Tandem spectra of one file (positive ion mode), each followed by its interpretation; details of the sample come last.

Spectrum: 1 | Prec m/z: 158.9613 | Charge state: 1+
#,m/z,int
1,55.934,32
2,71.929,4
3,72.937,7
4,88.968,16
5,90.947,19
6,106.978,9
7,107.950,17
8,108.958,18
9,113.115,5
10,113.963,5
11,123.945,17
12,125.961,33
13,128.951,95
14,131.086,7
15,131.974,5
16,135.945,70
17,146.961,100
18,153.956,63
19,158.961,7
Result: Reads as inorganic or metal-containing ion. It comes off at 73 s.

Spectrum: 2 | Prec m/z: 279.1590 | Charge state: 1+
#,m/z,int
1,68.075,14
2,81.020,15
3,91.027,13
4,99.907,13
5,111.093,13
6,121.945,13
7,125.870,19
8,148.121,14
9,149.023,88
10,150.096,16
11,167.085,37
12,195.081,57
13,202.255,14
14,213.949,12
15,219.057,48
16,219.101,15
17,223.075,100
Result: Best ion formula, uncertain: C16H23O4+. A better scan would help confirm this. It comes off at 12 s.

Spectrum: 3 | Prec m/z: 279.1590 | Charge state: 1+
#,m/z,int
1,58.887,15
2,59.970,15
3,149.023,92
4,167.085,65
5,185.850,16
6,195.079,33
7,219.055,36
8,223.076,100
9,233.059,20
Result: The ion is C16H23O4+. A better scan would help confirm this. It comes off at 3 s.

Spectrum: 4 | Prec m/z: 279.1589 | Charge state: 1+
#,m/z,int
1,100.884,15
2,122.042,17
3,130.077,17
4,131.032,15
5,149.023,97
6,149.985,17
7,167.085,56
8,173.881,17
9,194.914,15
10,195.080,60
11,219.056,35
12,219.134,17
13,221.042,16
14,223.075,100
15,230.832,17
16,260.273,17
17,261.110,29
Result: The ion is C16H23O4+. It comes off at 32 s.

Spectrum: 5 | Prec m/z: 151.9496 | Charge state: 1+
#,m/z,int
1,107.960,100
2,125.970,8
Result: Reads as inorganic or metal-containing ion. It comes off at 41 s.

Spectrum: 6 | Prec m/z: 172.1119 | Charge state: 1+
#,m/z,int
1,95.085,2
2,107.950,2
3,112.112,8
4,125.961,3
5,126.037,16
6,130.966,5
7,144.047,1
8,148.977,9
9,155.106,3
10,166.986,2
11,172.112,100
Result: No confident match or formula. It comes off at 84 s.

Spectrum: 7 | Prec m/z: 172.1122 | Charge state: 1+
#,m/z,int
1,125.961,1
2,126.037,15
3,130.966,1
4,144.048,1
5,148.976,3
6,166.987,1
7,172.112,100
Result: Best ion formula, uncertain: C12H14N+. A better scan would help confirm this. It comes off at 65 s.

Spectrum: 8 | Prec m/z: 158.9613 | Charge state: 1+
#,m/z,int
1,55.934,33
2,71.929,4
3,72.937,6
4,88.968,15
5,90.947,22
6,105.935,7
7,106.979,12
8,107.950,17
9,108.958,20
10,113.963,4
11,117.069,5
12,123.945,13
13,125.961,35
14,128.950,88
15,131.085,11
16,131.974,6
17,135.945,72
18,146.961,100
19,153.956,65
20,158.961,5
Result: Reads as inorganic or metal-containing ion. It comes off at 60 s.

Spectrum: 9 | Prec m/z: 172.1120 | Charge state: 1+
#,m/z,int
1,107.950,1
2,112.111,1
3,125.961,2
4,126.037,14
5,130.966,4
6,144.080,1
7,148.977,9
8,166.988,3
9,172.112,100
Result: Best ion formula, uncertain: C12H14N+. A better scan would help confirm this. It comes off at 75 s.

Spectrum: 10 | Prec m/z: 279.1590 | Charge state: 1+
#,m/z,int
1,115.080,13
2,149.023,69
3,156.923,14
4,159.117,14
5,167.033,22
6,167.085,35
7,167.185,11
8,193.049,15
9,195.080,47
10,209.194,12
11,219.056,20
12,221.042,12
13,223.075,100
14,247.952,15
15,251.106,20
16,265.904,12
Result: The ion is C16H23O4+. It comes off at 11 s.

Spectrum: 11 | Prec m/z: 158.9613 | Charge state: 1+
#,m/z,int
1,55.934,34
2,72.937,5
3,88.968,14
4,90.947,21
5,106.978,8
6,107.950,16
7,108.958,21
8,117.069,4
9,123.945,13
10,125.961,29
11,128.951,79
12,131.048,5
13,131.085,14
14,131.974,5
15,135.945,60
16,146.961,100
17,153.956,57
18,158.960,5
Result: Reads as inorganic or metal-containing ion. It comes off at 61 s.

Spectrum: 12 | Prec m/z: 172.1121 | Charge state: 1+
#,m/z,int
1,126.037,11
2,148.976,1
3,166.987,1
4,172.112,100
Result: Best ion formula, uncertain: C12H14N+. A better scan would help confirm this. It comes off at 57 s.

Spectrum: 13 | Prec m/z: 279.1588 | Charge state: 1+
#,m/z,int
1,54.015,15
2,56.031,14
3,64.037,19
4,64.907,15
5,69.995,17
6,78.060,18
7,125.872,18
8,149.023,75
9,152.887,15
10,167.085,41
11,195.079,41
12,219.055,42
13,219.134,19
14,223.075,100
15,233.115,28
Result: The ion is C16H23O4+. A better scan would help confirm this. It comes off at 22 s.

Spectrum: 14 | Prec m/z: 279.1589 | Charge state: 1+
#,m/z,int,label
1,68.936,16,
2,86.016,17,
3,88.895,18,
4,149.024,94,C8H5O3+
5,152.017,26,
6,167.033,20,C8H7O4+
7,167.085,46,C13H11+
8,177.092,16,C11H13O2+
9,188.043,15,
10,195.081,78,C14H11O+ loss of C2H12O3
11,219.057,40,
12,223.075,100,
13,251.069,27,
Result: The ion is C16H23O4+. Class: Benzene and substituted derivatives. It comes off at 1 s.

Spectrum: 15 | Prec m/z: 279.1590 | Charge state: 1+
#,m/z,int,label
1,55.919,18,
2,79.888,16,
3,149.023,92,C8H5O3+
4,152.188,14,
5,167.034,18,C8H7O4+
6,167.085,26,C13H11+
7,191.107,27,C12H15O2+ loss of C4H8O2
8,195.080,55,C14H11O+ loss of C2H12O3
9,219.057,36,
10,223.075,100,
Result: The ion is C16H23O4+. Class: Benzene and substituted derivatives. It comes off at 21 s.

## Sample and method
Source given for the study: environmental samples
MS platform: Q Exactive
Preparation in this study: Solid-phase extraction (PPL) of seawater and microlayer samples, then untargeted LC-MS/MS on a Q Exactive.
Setting: seaspray mesocosm
Extract: solid-phase extraction (PPL)
Material: filter
Title: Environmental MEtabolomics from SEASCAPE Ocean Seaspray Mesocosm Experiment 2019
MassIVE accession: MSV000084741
